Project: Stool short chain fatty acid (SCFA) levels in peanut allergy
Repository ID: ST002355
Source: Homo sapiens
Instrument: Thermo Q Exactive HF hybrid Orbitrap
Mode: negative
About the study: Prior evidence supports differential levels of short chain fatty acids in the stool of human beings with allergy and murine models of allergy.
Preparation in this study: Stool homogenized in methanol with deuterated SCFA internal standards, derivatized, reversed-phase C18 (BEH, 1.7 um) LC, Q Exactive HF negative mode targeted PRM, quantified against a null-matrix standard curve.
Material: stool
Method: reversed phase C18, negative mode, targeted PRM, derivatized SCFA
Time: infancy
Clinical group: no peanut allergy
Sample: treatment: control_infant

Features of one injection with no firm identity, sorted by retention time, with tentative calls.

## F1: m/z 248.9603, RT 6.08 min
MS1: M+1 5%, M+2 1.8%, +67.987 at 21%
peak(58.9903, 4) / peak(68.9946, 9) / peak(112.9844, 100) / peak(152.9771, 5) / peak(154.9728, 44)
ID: Likely inorganic or metal-containing ion. Estimated probability 0.80.

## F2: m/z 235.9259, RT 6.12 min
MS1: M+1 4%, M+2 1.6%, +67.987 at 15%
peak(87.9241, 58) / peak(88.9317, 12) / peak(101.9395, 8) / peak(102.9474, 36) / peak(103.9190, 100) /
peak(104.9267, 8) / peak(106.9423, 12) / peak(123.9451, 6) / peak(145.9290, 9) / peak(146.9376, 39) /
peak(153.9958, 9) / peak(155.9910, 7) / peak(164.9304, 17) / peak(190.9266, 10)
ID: Likely inorganic or metal-containing ion. Estimated probability 0.80.

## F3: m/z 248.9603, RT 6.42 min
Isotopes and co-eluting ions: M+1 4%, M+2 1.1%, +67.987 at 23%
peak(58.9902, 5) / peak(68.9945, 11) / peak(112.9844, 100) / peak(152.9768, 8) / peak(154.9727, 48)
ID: Likely inorganic or metal-containing ion. Estimated probability 0.80.

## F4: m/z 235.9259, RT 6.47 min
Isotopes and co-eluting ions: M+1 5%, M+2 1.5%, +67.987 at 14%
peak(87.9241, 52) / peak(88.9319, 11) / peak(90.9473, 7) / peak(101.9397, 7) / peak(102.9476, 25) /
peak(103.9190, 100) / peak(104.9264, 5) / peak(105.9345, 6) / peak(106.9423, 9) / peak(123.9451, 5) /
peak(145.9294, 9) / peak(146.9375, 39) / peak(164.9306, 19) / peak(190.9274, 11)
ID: Likely inorganic or metal-containing ion. Estimated probability 0.80.

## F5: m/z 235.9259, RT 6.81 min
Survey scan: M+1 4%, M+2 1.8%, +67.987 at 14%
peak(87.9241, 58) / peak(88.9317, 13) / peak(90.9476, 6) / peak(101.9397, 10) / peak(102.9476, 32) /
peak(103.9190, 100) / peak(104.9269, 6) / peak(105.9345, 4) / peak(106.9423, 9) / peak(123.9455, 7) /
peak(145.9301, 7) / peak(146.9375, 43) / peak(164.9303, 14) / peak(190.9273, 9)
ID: Likely inorganic or metal-containing ion. Estimated probability 0.80.

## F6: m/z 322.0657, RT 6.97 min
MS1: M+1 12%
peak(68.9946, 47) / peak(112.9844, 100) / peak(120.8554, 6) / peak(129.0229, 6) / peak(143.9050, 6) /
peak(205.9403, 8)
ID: Likely inorganic or metal-containing ion. Estimated probability 0.65.

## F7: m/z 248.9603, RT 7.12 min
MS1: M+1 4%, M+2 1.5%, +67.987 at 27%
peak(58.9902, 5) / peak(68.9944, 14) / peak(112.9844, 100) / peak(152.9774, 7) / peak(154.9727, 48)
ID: Likely inorganic or metal-containing ion. Estimated probability 0.80.

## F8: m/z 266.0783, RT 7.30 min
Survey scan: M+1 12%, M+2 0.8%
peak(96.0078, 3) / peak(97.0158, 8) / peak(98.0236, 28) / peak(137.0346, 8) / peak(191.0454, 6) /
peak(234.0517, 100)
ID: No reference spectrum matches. Ranked ion formulas (unconfirmed): C11H12N3O5-, score 0.43. Neutral losses: CH4O to 234.0517.

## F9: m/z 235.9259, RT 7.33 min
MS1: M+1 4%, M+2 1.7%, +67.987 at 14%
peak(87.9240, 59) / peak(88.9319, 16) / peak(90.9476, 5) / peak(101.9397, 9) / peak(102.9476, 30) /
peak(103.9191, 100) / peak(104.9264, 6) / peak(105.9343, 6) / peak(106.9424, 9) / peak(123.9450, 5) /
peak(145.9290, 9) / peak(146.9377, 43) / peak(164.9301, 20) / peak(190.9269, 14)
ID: Likely inorganic or metal-containing ion. Estimated probability 0.80.

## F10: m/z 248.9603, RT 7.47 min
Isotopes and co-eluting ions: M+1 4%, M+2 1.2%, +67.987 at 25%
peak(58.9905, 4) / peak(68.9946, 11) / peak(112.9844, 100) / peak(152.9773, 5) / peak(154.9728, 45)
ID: Likely inorganic or metal-containing ion. Estimated probability 0.80.

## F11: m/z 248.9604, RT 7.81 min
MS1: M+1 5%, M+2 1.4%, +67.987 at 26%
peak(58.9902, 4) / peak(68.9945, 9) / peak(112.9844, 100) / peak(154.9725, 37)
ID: Likely inorganic or metal-containing ion. Estimated probability 0.80.

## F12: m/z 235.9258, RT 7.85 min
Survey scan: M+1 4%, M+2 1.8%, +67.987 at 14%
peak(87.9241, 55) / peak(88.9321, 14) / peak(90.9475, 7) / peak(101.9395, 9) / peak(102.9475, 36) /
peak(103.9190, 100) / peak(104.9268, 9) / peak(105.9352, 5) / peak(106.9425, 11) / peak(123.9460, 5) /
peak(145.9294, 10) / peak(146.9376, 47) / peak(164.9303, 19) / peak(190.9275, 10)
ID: Likely inorganic or metal-containing ion. Estimated probability 0.80.

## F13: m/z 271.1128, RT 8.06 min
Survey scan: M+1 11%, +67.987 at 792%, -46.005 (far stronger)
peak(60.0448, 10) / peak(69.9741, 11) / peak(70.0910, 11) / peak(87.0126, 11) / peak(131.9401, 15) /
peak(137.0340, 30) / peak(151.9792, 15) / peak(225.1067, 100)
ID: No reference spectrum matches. Formula: undetermined. Neutral losses: CH2O2 to 225.1067.

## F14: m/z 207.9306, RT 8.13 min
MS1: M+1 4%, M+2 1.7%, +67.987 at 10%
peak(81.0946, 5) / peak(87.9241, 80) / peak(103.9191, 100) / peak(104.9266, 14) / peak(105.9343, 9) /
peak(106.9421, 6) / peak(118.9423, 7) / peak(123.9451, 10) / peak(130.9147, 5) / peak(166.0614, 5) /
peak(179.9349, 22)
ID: Likely inorganic or metal-containing ion. Estimated probability 0.80.

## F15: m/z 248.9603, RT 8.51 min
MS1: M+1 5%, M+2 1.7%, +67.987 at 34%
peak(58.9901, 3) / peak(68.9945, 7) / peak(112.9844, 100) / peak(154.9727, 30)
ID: Likely inorganic or metal-containing ion. Estimated probability 0.80.
